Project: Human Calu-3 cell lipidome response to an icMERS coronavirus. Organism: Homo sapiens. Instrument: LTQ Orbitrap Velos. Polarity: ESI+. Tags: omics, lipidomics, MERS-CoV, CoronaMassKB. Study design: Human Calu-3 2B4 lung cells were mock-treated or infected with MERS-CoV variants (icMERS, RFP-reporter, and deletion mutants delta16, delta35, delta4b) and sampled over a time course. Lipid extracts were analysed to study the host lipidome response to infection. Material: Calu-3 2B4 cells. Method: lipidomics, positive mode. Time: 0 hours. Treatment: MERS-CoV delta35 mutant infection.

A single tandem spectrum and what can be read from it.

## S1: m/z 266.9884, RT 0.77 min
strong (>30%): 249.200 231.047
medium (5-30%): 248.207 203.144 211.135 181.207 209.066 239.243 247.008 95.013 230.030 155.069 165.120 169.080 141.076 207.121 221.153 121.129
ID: Fragments with one fitting formula: 95.013 C5H3O2+. No formula scored well. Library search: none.
